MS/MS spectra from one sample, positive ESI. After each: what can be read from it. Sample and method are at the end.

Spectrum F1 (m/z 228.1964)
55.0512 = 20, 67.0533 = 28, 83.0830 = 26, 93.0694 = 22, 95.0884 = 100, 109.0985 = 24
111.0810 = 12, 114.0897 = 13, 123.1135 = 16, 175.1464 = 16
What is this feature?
The ion is C13H26NO2+. Some main peaks are unassigned, so the spectrum may be mixed. RT 29.4 min.

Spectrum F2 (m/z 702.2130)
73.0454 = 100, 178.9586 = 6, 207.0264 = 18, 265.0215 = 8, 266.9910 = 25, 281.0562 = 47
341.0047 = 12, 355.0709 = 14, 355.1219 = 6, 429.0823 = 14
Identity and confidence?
Likely siloxane background ion. A better scan would help confirm this. Confidence 0.93. RT 30.4 min.

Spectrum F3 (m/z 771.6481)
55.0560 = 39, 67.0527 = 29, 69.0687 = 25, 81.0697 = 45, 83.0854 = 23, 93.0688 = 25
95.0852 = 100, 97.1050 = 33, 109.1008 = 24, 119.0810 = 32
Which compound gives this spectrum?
Tentative composition C44H87N2O8+. A better scan would help confirm this. Confidence 0.69. RT 29.4 min.
Assigned peaks: 119.0810 C4H11N2O2+; 109.1008 C8H13+; 95.0852 C7H11+; 93.0688 C7H9+; 83.0854 C6H11+; 81.0697 C6H9+; 69.0687 C5H9+

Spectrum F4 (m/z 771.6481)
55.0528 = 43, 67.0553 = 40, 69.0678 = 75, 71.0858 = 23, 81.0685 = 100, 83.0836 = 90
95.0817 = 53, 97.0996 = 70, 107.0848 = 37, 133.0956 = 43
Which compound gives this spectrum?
Tentative composition C44H87N2O8+. A better scan would help confirm this. RT 29.6 min.

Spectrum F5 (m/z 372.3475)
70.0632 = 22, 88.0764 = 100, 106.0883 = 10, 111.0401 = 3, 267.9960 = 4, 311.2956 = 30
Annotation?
C22H46NO3+; most likely C22H45NO3 as [M+H]+. No structure assigned. Class: Fatty Acyls. Confidence 0.88. RT 30.0 min.
Assigned peaks: 311.2956 C20H39O2+ loss of C2H7NO; 88.0764 C4H10NO+
Ranked candidates for C22H45NO3 [M+H]+: N,N-bis(2-hydroxyethyl)octadecanamide, CCCCCCCCCCCCCCCCCC(=O)N(CCO)CCO 30%; 2-(2-hydroxyethylamino)ethyl octadecanoate, CCCCCCCCCCCCCCCCCC(=O)OCCNCCO 7%; none of these 63%

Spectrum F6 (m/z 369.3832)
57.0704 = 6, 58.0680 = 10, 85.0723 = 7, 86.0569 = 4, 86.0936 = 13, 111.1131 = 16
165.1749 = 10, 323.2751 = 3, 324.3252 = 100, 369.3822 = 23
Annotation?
C23H49N2O+; most likely C23H48N2O as [M+H]+. No structure assigned. Confidence 0.74. RT 29.9 min.
Assigned peaks: 369.3822 precursor; 324.3252 C21H42NO+ loss of C2H7N; 57.0704 C4H9+
Ranked candidates for C23H48N2O [M+H]+: Stearamidopropyl dimethylamine, CCCCCCCCCCCCCCCCCC(=O)NCCCN(C)C 49%; N-[3-(dimethylamino)propyl]-16-methylheptadecanamide, CC(C)CCCCCCCCCCCCCCC(=O)NCCCN(C)C 11%; N-[1-(dimethylamino)propan-2-yl]octadecanamide, CCCCCCCCCCCCCCCCCC(=O)NC(C)CN(C)C 5%; none of these 35%

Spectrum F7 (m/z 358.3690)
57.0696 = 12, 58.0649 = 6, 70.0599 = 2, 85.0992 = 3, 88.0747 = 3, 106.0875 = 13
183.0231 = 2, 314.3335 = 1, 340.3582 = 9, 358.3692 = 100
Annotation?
The ion is C22H48NO2+. Confidence 0.99. RT 29.4 min.
Assigned peaks: 358.3692 precursor; 340.3582 C22H46NO+ loss of H2O; 57.0696 C4H9+

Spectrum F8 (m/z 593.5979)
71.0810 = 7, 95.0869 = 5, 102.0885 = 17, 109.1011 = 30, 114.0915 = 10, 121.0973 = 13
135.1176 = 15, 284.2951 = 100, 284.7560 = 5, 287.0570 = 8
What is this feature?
Tentative composition C38H77N2O2+. Confidence 0.51. RT 30.0 min.
Assigned peaks: 284.2951 C18H38NO+; 135.1176 C10H15+; 121.0973 C4H13N2O2+; 114.0915 C6H12NO+; 109.1011 C8H13+

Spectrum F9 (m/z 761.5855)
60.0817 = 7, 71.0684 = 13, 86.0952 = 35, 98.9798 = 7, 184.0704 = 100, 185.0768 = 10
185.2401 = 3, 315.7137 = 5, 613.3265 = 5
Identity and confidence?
Tentative composition C42H83NO8P+. What was isolated is the M+1 isotope of that ion. RT 33.8 min.

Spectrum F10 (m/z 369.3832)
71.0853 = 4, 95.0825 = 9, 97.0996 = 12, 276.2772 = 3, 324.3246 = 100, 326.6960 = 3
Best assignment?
[M+H]+ of C23H48N2O; a weak lead is Stearamidopropyl dimethylamine, CCCCCCCCCCCCCCCCCC(=O)NCCCN(C)C or something close to it. Class: Fatty Acyls. Confidence 0.52. RT 29.8 min.
Assigned peaks: 324.3246 C21H42NO+ loss of C2H7N
Ranked candidates for C23H48N2O [M+H]+: Stearamidopropyl dimethylamine, CCCCCCCCCCCCCCCCCC(=O)NCCCN(C)C 48%; none of these 52%

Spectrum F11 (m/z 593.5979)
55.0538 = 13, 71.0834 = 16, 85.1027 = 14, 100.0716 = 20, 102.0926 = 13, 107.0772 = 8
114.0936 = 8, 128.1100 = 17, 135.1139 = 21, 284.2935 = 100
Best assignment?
Low-mass fragments fit 55.0538 C4H7+. Tentative formulas, best first: C38H77N2O2+ (score 0.18, explains 28%). RT 30.0 min.

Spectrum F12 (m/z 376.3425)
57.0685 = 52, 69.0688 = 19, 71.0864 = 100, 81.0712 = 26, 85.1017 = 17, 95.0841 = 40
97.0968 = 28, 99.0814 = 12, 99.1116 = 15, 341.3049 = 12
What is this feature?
Probably MG 18:0, C21H42O4, as [M+NH4]+. Confidence 0.73. RT 29.5 min.
Assigned peaks: 341.3049 C21H41O3+ loss of H2O + NH3; 95.0841 C7H11+; 85.1017 C6H13+; 71.0864 C5H11+; 69.0688 C5H9+

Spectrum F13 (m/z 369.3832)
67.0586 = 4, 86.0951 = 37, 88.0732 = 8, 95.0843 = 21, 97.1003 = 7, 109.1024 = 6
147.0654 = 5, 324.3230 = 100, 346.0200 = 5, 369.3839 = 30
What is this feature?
Tentative composition C23H49N2O+. Confidence 0.80. RT 29.7 min.
Assigned peaks: 369.3839 precursor; 324.3230 C21H42NO+ loss of C2H7N; 97.1003 C7H13+; 95.0843 C7H11+; 86.0951 C5H12N+
Ranked candidates for C23H48N2O [M+H]+: Stearamidopropyl dimethylamine, CCCCCCCCCCCCCCCCCC(=O)NCCCN(C)C 13%; N-[3-(dimethylamino)propyl]-16-methylheptadecanamide, CC(C)CCCCCCCCCCCCCCC(=O)NCCCN(C)C 13%; none of these 74%

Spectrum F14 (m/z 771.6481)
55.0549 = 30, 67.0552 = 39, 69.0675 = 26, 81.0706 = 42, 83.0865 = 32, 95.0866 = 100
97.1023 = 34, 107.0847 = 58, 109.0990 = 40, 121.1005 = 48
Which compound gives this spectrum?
Tentative composition C44H87N2O8+. A better scan would help confirm this. RT 29.4 min.

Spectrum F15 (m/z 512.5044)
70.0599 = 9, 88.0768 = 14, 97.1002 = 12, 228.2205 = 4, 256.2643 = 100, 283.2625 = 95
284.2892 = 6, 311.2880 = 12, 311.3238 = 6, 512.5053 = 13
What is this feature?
Tentative formulas, best first: C32H66NO3+ (score 0.84, explains 49%). If C32H66NO3+: assigned ions: 283.2625 C18H35O2+, 256.2643 C16H34NO+, 97.1002 C7H13+. RT 33.6 min.

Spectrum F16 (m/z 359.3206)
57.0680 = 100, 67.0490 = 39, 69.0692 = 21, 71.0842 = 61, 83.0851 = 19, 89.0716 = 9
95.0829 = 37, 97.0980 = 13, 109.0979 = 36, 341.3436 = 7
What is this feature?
Low-mass fragments fit 89.0716 C3H9N2O+, 83.0851 C6H11+, 71.0842 C5H11+, 69.0692 C5H9+. RT 29.5 min.

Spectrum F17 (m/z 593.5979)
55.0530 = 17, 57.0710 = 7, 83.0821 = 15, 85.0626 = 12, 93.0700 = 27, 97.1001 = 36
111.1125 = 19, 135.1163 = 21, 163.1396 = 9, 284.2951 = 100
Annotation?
Tentative composition C38H77N2O2+. Confidence 0.61. RT 30.2 min.
Assigned peaks: 284.2951 C18H38NO+; 135.1163 C10H15+; 97.1001 C7H13+; 93.0700 C7H9+; 55.0530 C4H7+

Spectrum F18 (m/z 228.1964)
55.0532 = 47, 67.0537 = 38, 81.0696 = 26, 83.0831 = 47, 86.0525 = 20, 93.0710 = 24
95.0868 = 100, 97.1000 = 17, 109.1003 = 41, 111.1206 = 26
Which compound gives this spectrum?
The ion is C13H26NO2+. A better scan would help confirm this. RT 29.6 min.

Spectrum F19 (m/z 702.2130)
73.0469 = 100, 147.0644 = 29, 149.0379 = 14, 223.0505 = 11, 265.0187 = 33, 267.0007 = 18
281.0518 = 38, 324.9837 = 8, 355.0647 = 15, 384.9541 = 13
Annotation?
Likely siloxane background ion. Confidence 0.95. RT 30.4 min.

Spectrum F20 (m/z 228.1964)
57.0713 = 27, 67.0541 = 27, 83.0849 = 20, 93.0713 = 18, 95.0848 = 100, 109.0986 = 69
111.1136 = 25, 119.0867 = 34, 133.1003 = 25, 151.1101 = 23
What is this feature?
The ion is C13H26NO2+. RT 29.2 min.

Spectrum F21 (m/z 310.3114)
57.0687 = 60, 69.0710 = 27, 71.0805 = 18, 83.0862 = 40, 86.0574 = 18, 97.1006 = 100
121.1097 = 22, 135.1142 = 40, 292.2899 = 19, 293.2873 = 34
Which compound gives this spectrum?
The ion is C20H40NO+. RT 30.3 min.

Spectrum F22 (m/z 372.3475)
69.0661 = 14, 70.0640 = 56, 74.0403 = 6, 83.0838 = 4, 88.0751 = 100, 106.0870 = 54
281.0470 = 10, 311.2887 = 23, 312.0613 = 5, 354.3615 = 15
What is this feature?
C22H46NO3+; most likely C22H45NO3 as [M+H]+. No structure assigned. Class: Fatty Acyls. Confidence 0.87. RT 30.3 min.
Assigned peaks: 106.0870 C4H12NO2+; 88.0751 C4H10NO+; 70.0640 C4H8N+
Ranked candidates for C22H45NO3 [M+H]+: N,N-bis(2-hydroxyethyl)octadecanamide, CCCCCCCCCCCCCCCCCC(=O)N(CCO)CCO 30%; 2-(2-hydroxyethylamino)ethyl octadecanoate, CCCCCCCCCCCCCCCCCC(=O)OCCNCCO 7%; none of these 63%

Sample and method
Instrument: 6530A Q-TOF LC/MS
Run type: blank
Dataset: Vibrio cholerae in planktonic and biofilm growth modes exposed to Ag nanoparticles
